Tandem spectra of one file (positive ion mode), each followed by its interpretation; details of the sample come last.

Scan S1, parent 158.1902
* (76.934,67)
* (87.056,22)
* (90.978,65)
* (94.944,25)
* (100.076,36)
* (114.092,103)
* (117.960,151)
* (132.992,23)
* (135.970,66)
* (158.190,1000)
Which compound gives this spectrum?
Reads as inorganic or metal-containing ion. A better scan would help confirm this. (p = 0.78). Elutes at 652 s.

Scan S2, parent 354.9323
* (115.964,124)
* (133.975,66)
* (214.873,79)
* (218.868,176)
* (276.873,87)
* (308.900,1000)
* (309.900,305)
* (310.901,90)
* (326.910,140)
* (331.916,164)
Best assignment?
Reads as inorganic or metal-containing ion. (p = 0.80). Elutes at 653 s.

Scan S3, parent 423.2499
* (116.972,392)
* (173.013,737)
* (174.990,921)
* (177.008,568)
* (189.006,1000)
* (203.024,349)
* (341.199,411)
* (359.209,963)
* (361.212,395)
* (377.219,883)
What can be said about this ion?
No formula scored well. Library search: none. Elutes at 653 s.

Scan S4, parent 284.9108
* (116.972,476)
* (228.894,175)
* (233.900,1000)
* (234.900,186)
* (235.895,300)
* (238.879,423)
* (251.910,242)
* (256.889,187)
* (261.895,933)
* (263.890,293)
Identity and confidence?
Reads as inorganic or metal-containing ion. (p = 0.80). Elutes at 653 s.

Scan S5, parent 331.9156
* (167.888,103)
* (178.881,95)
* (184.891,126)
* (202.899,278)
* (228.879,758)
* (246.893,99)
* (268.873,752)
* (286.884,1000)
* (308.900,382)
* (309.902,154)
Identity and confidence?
Reads as inorganic or metal-containing ion. (p = 0.80). Elutes at 654 s.

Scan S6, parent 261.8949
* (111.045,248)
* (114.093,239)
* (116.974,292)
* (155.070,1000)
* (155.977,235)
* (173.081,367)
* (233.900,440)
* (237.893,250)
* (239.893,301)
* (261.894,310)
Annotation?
Reads as inorganic or metal-containing ion. (p = 0.80). Elutes at 654 s.

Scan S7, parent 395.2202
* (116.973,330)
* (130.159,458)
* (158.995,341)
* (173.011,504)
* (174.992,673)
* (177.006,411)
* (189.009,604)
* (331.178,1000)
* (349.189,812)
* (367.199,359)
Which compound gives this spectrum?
Low-mass fragments fit 130.159 C8H20N+. No formula scored well. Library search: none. Elutes at 654 s.

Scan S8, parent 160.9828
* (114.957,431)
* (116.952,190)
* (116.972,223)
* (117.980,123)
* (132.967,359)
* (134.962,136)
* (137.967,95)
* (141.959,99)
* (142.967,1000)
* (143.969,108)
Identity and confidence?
Reads as inorganic or metal-containing ion. (p = 0.80). Elutes at 654 s.

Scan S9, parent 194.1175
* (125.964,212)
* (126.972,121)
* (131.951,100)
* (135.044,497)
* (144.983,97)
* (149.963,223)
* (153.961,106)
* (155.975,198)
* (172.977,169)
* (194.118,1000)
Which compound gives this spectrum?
Tentative composition C11H16NO2+. Elutes at 655 s.

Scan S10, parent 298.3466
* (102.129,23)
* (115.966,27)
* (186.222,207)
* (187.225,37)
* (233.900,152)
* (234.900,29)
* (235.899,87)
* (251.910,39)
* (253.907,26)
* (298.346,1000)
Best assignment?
Tentative composition C20H44N+. Elutes at 655 s.

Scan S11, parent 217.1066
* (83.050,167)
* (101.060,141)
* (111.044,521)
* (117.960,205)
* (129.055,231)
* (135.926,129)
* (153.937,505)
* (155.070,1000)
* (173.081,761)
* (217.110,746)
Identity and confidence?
[M+H]+ of C10H16O5; best candidate, uncertain: Lactone G (AA-DEG), O=C1CCCCC(=O)OCCOCCO1. (p = 0.67). Elutes at 656 s.
Candidates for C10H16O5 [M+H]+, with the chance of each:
- Lactone G (AA-DEG), O=C1CCCCC(=O)OCCOCCO1 67%
- other 33%
Peak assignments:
- 217.110 C10H17O5+ precursor
- 129.055 C6H9O3+ (C4H8O2 lost)
- 111.044 C6H7O2+ (C4H10O3 lost)
- 101.060 C5H9O2+ (C5H8O3 lost)
- 83.050 C5H7O+ (C5H10O4 lost)

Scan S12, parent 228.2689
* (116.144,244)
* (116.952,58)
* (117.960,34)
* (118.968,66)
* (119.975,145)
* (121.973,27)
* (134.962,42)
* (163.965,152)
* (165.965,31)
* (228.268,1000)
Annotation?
Tentative composition C15H34N+. A better scan would help confirm this. Elutes at 656 s.

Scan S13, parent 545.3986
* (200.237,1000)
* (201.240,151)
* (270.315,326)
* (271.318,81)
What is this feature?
Ranked ion formulas (unconfirmed): C29H57N2O5S+ (score 0.17, explains 63%). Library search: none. Elutes at 656 s.

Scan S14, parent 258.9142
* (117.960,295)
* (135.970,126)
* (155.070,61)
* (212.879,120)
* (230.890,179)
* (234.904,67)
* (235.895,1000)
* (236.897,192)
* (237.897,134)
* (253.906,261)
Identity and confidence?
Reads as inorganic or metal-containing ion. (p = 0.80). Elutes at 656 s.

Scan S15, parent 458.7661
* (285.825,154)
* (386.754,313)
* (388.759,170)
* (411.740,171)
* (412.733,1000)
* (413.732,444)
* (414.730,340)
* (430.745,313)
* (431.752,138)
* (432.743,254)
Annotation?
Reads as inorganic or metal-containing ion. (p = 0.80). Elutes at 656 s.

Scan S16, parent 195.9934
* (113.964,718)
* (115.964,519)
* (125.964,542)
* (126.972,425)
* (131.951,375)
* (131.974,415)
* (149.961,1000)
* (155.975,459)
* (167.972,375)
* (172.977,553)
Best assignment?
Reads as inorganic or metal-containing ion. (p = 0.80). Elutes at 657 s.

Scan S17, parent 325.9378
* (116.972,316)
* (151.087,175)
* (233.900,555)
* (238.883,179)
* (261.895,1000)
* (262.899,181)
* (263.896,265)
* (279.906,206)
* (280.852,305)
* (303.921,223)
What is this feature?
Reads as inorganic or metal-containing ion. (p = 0.80). Elutes at 657 s.

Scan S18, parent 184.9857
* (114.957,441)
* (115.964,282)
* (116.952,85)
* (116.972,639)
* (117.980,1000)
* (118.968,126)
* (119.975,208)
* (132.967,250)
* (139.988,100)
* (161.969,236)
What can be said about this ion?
Reads as inorganic or metal-containing ion. (p = 0.80). Elutes at 657 s.

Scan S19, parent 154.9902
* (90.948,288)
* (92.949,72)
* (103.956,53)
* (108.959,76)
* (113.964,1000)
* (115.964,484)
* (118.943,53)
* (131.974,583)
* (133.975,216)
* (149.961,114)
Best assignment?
Reads as inorganic or metal-containing ion. (p = 0.80). Elutes at 657 s.

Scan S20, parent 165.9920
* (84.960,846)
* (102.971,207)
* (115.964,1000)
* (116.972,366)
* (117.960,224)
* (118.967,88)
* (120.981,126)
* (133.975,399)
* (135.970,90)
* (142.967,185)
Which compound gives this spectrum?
Reads as inorganic or metal-containing ion. (p = 0.80). Elutes at 658 s.

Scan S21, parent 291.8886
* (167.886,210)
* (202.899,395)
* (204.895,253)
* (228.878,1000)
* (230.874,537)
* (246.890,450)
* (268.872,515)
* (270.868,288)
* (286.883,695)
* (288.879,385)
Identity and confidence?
Reads as inorganic or metal-containing ion. (p = 0.80). Elutes at 658 s.

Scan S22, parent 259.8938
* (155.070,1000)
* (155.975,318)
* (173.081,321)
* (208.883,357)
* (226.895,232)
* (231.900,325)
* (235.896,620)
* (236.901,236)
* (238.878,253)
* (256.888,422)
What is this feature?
Reads as inorganic or metal-containing ion. (p = 0.80). Elutes at 658 s.

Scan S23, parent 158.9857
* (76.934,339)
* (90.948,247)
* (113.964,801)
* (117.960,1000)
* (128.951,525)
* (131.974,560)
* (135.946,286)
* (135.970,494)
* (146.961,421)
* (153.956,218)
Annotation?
Reads as inorganic or metal-containing ion. (p = 0.80). Elutes at 659 s.

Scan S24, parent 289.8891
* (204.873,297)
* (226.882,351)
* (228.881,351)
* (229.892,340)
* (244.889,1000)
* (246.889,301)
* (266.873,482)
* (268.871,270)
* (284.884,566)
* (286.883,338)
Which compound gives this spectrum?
Reads as inorganic or metal-containing ion. (p = 0.80). Elutes at 659 s.

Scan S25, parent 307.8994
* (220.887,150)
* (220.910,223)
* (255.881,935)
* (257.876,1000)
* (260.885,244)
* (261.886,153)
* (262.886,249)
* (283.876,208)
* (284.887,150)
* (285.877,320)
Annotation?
Reads as inorganic or metal-containing ion. (p = 0.80). Elutes at 660 s.

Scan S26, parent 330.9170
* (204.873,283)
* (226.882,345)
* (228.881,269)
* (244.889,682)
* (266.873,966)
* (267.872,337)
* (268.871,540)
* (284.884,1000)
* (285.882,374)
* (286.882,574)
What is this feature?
Reads as inorganic or metal-containing ion. (p = 0.80). Elutes at 660 s.

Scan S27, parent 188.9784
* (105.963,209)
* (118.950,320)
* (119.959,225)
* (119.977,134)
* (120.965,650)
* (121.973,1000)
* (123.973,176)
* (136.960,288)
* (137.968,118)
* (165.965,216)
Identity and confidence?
Reads as inorganic or metal-containing ion. (p = 0.80). Elutes at 660 s.

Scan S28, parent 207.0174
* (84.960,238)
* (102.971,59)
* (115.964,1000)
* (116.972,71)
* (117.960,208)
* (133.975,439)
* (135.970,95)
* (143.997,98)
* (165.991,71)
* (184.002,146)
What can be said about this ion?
Reads as inorganic or metal-containing ion. (p = 0.80). Elutes at 661 s.

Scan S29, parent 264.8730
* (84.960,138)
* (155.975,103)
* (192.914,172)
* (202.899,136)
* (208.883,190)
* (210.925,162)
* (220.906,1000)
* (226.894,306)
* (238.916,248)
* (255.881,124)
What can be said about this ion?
Reads as inorganic or metal-containing ion. (p = 0.80). Elutes at 661 s.

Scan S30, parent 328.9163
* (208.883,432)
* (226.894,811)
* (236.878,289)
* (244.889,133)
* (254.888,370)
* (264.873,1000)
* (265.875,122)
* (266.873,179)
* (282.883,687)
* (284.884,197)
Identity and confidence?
Reads as inorganic or metal-containing ion. (p = 0.80). Elutes at 661 s.

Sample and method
Organism or sample type: Homo sapiens
Acquired on: Q Exactive
Preparation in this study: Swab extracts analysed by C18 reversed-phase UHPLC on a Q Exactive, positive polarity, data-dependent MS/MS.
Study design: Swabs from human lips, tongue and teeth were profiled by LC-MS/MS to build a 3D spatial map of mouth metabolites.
Method: C18 RP-UHPLC, Q Exactive, positive mode
Material: mouth swab
Project: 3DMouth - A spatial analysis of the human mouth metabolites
